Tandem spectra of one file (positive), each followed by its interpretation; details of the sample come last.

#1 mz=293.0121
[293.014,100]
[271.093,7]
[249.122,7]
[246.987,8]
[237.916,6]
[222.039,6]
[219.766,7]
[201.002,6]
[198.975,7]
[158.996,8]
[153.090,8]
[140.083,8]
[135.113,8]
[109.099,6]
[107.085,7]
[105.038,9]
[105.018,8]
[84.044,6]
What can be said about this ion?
Tentative composition C9H10N4NaO2S2+. This scan alone may not settle the call. Retention time: 2.2 min.

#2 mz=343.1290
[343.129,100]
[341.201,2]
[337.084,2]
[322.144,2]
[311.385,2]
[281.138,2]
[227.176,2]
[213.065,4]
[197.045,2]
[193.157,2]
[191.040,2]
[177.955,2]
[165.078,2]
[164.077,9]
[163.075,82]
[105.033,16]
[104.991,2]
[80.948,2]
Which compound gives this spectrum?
C18H19N2O5+; most likely C18H18N2O5 as [M+H]+. No structure assigned. This scan alone may not settle the call. Estimated probability 0.72. Retention time: 2.2 min.
Peak formulas, by exact mass: 343.129: C18H19N2O5+ precursor; 213.065: C12H9N2O2+; 163.075: C10H11O2+; 105.033: C7H5O+

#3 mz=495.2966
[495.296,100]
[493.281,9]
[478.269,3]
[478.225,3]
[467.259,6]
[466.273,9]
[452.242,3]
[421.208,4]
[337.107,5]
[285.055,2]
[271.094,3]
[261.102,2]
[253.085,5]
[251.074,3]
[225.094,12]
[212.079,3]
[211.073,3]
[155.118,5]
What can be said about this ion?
Composition C28H39N4O4+; not identified further. This scan alone may not settle the call. Retention time: 2.3 min.

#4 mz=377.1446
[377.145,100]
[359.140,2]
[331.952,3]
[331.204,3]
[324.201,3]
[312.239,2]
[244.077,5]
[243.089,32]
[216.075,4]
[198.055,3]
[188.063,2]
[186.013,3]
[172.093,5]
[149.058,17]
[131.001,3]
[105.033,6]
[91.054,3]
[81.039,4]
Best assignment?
[M+H]+ of C17H20N4O6; best candidate, uncertain: Riboflavin, Cc1cc2nc3c(=O)[nH]c(=O)nc-3n(CC(O)C(O)C(O)CO)c2cc1C. Estimated probability 0.56. Retention time: 2.3 min.
Peak formulas, by exact mass: 377.145: C17H21N4O6+ precursor; 243.089: C12H11N4O2+; 198.055: C12H8NO2+; 186.013: C5H4N3O5+; 105.033: C7H5O+; 91.054: C7H7+
Ranked candidates for C17H20N4O6 [M+H]+: 0.56 Riboflavin, Cc1cc2nc3c(=O)[nH]c(=O)nc-3n(CC(O)C(O)C(O)CO)c2cc1C; 0.44 something else

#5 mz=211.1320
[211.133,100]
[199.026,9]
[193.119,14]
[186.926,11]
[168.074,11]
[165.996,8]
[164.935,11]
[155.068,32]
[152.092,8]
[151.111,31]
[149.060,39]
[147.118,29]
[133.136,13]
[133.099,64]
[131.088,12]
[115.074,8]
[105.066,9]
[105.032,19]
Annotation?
Composition C12H19O3+; not identified further. Retention time: 2.3 min.

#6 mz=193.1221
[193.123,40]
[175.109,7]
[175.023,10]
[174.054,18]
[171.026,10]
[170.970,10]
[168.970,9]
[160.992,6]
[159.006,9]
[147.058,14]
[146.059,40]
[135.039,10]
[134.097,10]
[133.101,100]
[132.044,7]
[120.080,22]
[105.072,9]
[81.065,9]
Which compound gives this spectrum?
Precursor loses C2H4O2 to 133.101. Fragments with one fitting formula: 134.097 C9H12N+, 133.101 C10H13+. Retention time: 2.3 min.

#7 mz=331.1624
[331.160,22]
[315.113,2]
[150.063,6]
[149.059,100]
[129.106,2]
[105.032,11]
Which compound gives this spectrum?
Tentative composition C16H24N2NaO4+. This scan alone may not settle the call. Estimated probability 0.79. Retention time: 2.3 min.
Peak formulas, by exact mass: 331.160: C16H24N2NaO4+ precursor; 149.059: C9H9O2+

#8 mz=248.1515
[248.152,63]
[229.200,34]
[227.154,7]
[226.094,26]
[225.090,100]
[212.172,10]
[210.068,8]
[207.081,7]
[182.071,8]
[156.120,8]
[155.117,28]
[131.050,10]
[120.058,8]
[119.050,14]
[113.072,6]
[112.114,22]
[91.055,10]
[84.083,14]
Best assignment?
No confident match or formula. Retention time: 2.3 min.

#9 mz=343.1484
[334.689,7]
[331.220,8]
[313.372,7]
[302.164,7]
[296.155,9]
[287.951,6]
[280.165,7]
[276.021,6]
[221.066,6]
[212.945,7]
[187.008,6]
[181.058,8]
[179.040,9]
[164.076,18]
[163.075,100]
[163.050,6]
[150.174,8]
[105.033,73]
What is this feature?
Tentative composition C19H23N2O2S+. Estimated probability 0.55. Retention time: 2.4 min.
Peak formulas, by exact mass: 163.075: C10H11O2+; 163.050: C8H7N2O2+; 105.033: C7H5O+

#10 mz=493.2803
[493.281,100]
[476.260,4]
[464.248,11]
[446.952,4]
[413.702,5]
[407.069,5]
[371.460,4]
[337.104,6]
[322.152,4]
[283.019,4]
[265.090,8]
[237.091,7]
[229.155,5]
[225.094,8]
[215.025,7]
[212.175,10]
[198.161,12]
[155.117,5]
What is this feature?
Tentatively O=C1C2c3cc(ccc3OC2c2ccc(O)cc2)C2CC(O)=NCCCN1CCCCNCCCN2 or a related isomer (C28H36N4O4, [M+H]+). This scan alone may not settle the call. Estimated probability 0.51. Retention time: 2.4 min.
Peak formulas, by exact mass: 493.281: C28H37N4O4+ precursor; 237.091: C16H13O2+; 229.155: C11H21N2O3+; 212.175: C11H22N3O+; 198.161: C10H20N3O+; 155.117: C8H15N2O+
Ranked candidates for C28H36N4O4 [M+H]+: 0.34 O=C1C2c3cc(ccc3OC2c2ccc(O)cc2)C2CC(O)=NCCCN1CCCCNCCCN2; 0.10 O=C1CC2NCCCNCCCCN(CCCN1)C(=O)C1c3c(cccc32)OC1c1ccc(O)cc1; 0.05 O=C1CC2NCCCNCCCCN(CCCN1)C(=O)C=Cc1ccc(O)c(c1)Oc1ccc2cc1; 0.51 something else

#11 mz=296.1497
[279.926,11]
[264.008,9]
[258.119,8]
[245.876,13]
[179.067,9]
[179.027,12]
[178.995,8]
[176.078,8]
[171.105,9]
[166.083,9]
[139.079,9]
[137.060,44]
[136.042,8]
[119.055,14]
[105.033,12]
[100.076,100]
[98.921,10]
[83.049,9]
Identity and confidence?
C15H22NO5+; most likely C15H21NO5 as [M+H]+. No structure assigned. Estimated probability 0.79. Retention time: 2.4 min.
Peak formulas, by exact mass: 137.060: C8H9O2+; 105.033: C7H5O+; 100.076: C5H10NO+; 83.049: C5H7O+

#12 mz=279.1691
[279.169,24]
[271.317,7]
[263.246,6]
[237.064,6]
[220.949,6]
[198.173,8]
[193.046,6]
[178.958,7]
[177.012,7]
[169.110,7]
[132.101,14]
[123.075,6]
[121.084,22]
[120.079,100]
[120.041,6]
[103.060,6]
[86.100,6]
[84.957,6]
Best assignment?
C15H23N2O3+; most likely C15H22N2O3 as [M+H]+. No structure assigned. Likely class: Carboxylic acids and derivatives. Estimated probability 0.80. Retention time: 2.5 min.
Peak formulas, by exact mass: 279.169: C15H23N2O3+ precursor; 132.101: C6H14NO2+

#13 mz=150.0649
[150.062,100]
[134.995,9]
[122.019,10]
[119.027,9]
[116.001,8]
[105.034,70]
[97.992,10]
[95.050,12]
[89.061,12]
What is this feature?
Fragments with one fitting formula: 89.061 C4H9O2+. Often a marker: 89.061 (polyethylene glycol unit); isomers are possible. Retention time: 2.5 min.

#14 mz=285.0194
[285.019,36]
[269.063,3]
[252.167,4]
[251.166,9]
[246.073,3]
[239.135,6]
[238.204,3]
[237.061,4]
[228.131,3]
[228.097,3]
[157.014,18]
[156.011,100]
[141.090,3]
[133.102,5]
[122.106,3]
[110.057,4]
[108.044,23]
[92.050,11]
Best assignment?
[M+H]+ of C10H9ClN4O2S; best candidate, uncertain: Sulfachloropyridazine, Nc1ccc(S(=O)(=O)Nc2ccc(Cl)nn2)cc1. This scan alone may not settle the call. Estimated probability 0.54. Retention time: 2.5 min.
Peak formulas, by exact mass: 285.019: C10H10ClN4O2S+ precursor; 156.011: C6H6NO2S+; 108.044: C6H6NO+; 92.050: C6H6N+
Ranked candidates for C10H9ClN4O2S [M+H]+: 0.54 Sulfachloropyridazine, Nc1ccc(S(=O)(=O)Nc2ccc(Cl)nn2)cc1; 0.33 Sulfaclozine, Nc1ccc(S(=O)(=O)Nc2cncc(Cl)n2)cc1; 0.03 sulfachlorpyrazine, Nc1ccc(S(=O)(=O)Nc2cnc(Cl)cn2)cc1; 0.10 something else

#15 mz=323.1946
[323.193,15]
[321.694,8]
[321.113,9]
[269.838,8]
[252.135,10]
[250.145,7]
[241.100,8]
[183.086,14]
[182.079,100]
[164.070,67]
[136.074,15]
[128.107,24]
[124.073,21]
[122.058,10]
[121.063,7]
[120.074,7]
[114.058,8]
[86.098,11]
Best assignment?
Tentative composition C15H28N2NaO4+. Estimated probability 0.54. Retention time: 2.6 min.
Peak formulas, by exact mass: 323.193: C15H28N2NaO4+ precursor; 250.145: C14H20NO3+; 182.079: C7H13NNaO3+; 164.070: C9H10NO2+; 136.074: C6H11NNaO+; 128.107: C7H14NO+; 124.073: C5H11NNaO+; 122.058: C5H9NNaO+; 121.063: C6H10NaO+

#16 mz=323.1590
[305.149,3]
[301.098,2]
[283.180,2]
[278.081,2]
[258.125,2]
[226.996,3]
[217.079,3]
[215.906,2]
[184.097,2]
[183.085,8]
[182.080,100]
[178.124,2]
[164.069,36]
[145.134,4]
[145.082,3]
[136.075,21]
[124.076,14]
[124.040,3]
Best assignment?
Tentative composition C16H23N2O5+. Estimated probability 0.51. Retention time: 2.6 min.
Peak formulas, by exact mass: 182.080: C9H12NO3+; 164.069: C9H10NO2+; 145.134: C7H17N2O+; 136.075: C8H10NO+; 124.076: C7H10NO+

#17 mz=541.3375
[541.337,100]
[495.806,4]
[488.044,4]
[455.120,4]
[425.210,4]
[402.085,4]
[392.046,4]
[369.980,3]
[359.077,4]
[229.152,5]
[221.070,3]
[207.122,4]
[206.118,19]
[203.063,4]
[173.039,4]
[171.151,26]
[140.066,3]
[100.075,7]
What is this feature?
Tentative composition C30H45N4O5+. This scan alone may not settle the call. Retention time: 2.7 min.

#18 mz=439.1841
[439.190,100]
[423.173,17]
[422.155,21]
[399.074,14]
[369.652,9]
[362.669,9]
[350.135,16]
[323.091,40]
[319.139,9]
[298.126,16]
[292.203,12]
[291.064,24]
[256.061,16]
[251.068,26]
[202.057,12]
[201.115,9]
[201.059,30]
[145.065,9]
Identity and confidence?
Tentative composition C24H27N2O6+. This scan alone may not settle the call. Estimated probability 0.63. Retention time: 2.7 min.
Peak formulas, by exact mass: 439.190: C24H27N2O6+ precursor; 323.091: C19H15O5+; 291.064: C18H11O4+; 256.061: C14H10NO4+; 251.068: C11H11N2O5+; 145.065: C10H9O+

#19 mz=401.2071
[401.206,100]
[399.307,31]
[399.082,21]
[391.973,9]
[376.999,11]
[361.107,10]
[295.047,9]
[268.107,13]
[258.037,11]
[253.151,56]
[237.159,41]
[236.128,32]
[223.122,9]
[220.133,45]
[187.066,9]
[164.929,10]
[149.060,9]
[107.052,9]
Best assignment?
Composition C22H29N2O5+; not identified further. This scan alone may not settle the call. Retention time: 2.7 min.

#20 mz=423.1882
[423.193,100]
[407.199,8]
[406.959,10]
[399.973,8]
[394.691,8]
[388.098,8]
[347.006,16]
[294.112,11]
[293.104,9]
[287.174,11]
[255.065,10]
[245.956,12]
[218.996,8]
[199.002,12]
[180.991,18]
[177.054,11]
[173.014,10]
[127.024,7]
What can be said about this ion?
Composition C22H28N2NaO5+; not identified further. This ion alone may not settle the call. Retention time: 2.7 min.

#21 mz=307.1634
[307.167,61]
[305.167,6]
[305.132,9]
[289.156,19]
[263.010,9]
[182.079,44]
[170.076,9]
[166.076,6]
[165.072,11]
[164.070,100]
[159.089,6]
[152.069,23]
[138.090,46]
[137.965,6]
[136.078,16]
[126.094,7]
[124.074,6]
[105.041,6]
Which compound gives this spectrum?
C16H23N2O4+; most likely C16H22N2O4 as [M+H]+. No structure assigned. This scan alone may not settle the call. Estimated probability 0.73. Retention time: 2.8 min.
Peak formulas, by exact mass: 307.167: C16H23N2O4+ precursor; 289.156: C16H21N2O3+; 164.070: C9H10NO2+; 138.090: C8H12NO+

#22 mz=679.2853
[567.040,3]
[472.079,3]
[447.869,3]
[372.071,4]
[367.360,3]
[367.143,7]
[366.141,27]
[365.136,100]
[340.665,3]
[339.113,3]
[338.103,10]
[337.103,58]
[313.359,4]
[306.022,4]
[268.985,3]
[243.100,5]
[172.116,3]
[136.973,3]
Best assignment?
Ranked ion formulas (unconfirmed): C34H44N2NaO11+, score 0.09. Retention time: 2.9 min.

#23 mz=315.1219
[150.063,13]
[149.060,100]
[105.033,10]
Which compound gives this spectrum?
Likely Diethylene glycol dibenzoate, O=C(OCCOCCOC(=O)c1ccccc1)c1ccccc1 (C18H18O5, [M+H]+). Estimated probability 0.84. Retention time: 2.9 min.
Peak formulas, by exact mass: 149.060: C9H9O2+; 105.033: C7H5O+ benzoyl
Ranked candidates for C18H18O5 [M+H]+: 0.84 Diethylene glycol dibenzoate, O=C(OCCOCCOC(=O)c1ccccc1)c1ccccc1; 0.16 something else

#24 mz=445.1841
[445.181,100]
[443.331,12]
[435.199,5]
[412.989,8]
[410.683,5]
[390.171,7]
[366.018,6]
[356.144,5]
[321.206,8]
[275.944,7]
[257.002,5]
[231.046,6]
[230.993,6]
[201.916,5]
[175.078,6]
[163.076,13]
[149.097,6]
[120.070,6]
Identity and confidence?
Tentative composition C22H30NaO8+. This ion alone may not settle the call. Retention time: 3.0 min.

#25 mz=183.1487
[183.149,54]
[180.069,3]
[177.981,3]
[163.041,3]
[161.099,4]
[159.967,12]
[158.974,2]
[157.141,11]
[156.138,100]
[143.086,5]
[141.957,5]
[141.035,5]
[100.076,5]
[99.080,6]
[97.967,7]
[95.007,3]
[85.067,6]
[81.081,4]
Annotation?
C10H19N2O+; most likely C10H18N2O as [M+H]+. No structure assigned. This scan alone may not settle the call. Estimated probability 0.85. Retention time: 3.0 min.
Peak formulas, by exact mass: 183.149: C10H19N2O+ precursor; 156.138: C9H18NO+; 100.076: C5H10NO+; 99.080: C6H11O+

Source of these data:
Source: Homo sapiens
Acquired on: impact
Study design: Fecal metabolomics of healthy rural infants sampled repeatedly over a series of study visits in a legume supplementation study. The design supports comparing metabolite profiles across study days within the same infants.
Material: feces
Clinical group: healthy
Method: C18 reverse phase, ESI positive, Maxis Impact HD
Time: day 12
Extract: ethanol-water (9:1)
Data set: Malawi Legume Study
